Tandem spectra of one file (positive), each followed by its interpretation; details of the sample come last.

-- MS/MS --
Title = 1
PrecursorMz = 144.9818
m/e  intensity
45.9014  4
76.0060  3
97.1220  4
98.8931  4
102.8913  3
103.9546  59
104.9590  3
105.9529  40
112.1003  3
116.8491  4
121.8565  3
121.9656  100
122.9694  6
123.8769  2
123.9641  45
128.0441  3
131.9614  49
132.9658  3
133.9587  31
Likely inorganic or metal-containing ion. Confidence 0.80. Retention 6.3 min.

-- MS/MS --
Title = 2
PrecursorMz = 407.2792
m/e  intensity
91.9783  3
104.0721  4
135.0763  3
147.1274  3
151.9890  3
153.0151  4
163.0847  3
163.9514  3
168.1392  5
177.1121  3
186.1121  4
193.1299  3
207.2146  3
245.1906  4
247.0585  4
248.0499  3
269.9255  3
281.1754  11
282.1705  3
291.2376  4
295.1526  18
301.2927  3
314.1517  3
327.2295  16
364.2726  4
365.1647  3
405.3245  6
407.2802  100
Losses from the precursor: HNCO to 364.2726. Formula: undetermined. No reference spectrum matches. Retention 6.7 min.

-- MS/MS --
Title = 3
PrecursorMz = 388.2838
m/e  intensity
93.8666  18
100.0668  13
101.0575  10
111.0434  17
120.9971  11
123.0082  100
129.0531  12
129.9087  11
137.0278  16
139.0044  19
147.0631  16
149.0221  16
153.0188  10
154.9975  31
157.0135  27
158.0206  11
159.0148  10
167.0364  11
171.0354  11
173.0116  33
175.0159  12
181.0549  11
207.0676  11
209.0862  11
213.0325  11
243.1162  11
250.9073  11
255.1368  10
Ion formula probably C24H38NO3+. Much of the strong signal is not assigned to this ion. Retention 1.7 min.

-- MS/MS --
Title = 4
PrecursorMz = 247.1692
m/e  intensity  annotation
104.9034  8
107.0592  9
124.0882  100
125.0923  8
135.0813  5  C9H11O+
136.1182  8
138.1036  9
138.8990  7
148.0872  52
149.0605  6  C9H9O2+ (C7H14 lost)
157.0497  7
165.1163  20
176.9909  9
189.1077  9
202.1419  8
205.1031  8
212.1225  9
222.0502  6
226.0669  6
Ion formula probably C16H23O2+. Confidence 0.54. Retention 3.1 min.

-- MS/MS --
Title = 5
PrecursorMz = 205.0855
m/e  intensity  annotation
58.9216  10
93.0326  10  C6H5O+
94.0612  9
103.9595  9
107.0568  8
107.0856  9  C8H11+ (C4H2O3 lost)
109.0797  13
117.1242  6
121.0271  23  C7H5O2+ (C5H8O lost)
121.0637  7  C8H9O+ (C4H4O2 lost)
122.0299  5
130.8984  8
132.0768  8
136.0886  8
137.0665  10
148.0839  9
148.8547  6
149.0226  100  C8H5O3+ (C4H8 lost)
149.0634  10
150.0271  10
150.0479  10
166.9153  10
175.0975  9
178.0850  9
185.9826  10
Likely formula C12H12O3 ([M+H]+, ion C12H13O3+). Confidence 0.75. Retention 6.5 min.

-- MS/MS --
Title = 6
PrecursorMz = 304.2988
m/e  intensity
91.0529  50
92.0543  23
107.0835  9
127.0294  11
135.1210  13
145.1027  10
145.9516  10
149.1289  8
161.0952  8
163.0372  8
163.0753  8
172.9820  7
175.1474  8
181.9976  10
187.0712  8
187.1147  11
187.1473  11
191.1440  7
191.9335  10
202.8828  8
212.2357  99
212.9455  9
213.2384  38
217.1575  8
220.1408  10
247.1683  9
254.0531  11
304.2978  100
Ion formula C21H38N+; adduct and structure open. Retention 6.3 min.

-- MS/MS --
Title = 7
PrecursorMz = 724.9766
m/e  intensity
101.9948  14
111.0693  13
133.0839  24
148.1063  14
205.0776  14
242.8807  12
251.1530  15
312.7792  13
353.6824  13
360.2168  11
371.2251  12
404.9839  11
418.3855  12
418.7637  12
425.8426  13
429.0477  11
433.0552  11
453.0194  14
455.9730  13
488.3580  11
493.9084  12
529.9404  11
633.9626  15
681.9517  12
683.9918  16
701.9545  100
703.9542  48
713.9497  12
Formula: undetermined. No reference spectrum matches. Retention 5.8 min.

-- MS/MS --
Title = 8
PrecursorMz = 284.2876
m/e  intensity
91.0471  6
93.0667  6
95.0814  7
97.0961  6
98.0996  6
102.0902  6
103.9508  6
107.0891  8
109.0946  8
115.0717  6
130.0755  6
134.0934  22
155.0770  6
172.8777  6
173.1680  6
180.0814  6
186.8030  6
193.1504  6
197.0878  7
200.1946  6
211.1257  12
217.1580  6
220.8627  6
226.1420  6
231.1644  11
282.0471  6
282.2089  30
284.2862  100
Formula: undetermined. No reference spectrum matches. Retention 2.9 min.

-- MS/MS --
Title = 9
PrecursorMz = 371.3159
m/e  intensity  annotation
101.0590  60  C5H9O2+
102.0634  17
111.0433  100  C6H7O2+
111.0634  9
121.9688  11
123.9614  8
129.0543  62  C6H9O3+
130.0565  10
147.0660  9  C6H11O4+
152.9968  8
158.9570  10
161.1347  10
162.9692  10
168.9948  9
183.0429  9
195.1530  8
202.0325  12
203.1472  8
216.0788  9
241.0789  9
255.0657  14
259.1037  9
289.0110  9
292.1215  8
293.9112  13
329.1747  9
353.1979  10
369.3098  8
Ion formula probably C22H43O4+. Confidence 0.84. Retention 7.2 min.

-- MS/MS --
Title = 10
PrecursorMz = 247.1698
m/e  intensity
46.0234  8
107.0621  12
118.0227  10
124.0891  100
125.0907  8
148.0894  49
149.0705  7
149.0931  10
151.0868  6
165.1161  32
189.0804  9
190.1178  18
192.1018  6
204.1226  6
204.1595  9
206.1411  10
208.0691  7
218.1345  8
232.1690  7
Ion formula probably C16H23O2+. Retention 7.1 min.

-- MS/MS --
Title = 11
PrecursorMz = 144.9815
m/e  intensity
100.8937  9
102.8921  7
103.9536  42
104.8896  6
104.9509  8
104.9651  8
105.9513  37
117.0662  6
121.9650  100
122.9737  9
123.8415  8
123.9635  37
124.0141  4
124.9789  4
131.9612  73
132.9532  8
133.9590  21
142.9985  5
Likely inorganic or metal-containing ion. Confidence 0.80. Retention 7.9 min.

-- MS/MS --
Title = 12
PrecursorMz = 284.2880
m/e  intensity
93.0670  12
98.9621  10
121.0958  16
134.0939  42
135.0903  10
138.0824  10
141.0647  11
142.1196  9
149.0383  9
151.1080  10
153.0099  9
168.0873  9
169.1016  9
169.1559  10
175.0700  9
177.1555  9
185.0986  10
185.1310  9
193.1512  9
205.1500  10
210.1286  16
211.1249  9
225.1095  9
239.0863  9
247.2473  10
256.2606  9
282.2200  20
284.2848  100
Formula: undetermined. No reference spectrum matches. Retention 6.9 min.

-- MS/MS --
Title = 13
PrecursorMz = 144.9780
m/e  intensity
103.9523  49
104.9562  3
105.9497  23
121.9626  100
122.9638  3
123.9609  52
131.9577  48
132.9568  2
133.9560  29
Likely inorganic or metal-containing ion. Confidence 0.80. Retention 6.9 min.

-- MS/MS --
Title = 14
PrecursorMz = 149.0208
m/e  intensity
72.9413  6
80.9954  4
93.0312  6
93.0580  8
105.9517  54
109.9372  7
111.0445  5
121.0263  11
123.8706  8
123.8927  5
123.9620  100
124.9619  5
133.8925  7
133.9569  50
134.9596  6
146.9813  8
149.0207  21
Likely inorganic or metal-containing ion. Confidence 0.80. Retention 2.5 min.

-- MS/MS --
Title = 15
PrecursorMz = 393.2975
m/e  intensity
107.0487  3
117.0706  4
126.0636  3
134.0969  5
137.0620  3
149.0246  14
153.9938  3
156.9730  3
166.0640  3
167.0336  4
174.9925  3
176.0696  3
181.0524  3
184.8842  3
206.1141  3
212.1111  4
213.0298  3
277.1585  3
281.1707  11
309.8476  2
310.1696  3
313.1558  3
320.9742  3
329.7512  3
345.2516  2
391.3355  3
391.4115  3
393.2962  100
Ion formula probably C22H42NaO4+. This ion alone may not settle the call. Retention 7.2 min.

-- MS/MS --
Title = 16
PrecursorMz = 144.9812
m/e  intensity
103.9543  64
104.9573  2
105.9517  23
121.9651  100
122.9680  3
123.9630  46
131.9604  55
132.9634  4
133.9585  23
Likely inorganic or metal-containing ion. Confidence 0.80. Retention 3.0 min.

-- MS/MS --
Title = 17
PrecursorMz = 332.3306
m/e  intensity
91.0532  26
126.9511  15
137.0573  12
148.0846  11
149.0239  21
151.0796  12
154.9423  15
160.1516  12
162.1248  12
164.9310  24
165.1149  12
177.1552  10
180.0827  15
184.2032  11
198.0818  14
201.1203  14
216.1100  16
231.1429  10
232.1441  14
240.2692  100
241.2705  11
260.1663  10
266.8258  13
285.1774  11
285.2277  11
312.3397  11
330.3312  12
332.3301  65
[M]+ of C23H42N; a weak lead is Benzyl-dimethyl-tetradecylammonium, CCCCCCCCCCCCCC[N+](C)(C)Cc1ccccc1 or something close to it. Much of the strong signal is not assigned to this ion. Retention 6.5 min.

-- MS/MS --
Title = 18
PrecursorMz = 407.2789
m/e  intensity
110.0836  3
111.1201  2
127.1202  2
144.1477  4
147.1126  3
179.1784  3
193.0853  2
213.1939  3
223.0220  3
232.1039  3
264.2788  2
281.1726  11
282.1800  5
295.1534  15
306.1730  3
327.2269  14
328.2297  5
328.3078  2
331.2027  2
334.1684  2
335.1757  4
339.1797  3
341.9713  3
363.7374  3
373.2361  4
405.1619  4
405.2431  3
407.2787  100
Formula: undetermined. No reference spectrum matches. Retention 2.7 min.

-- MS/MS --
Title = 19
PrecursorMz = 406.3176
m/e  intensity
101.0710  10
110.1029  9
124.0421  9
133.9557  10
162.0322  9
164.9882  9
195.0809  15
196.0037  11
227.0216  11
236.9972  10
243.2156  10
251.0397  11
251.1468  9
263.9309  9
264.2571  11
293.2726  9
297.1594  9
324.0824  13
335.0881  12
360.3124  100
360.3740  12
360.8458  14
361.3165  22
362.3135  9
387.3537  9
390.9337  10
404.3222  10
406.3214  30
Losses from the precursor: CH2O2 to 360.3124. Tentative formulas, best first: C21H44NO6+ (score 0.10, explains 30%). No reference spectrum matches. Retention 2.8 min.

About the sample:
Mass spectrometer: maXis
Sample: method: aqueous extract, maXis; run type: blank
Data set: Human dataset
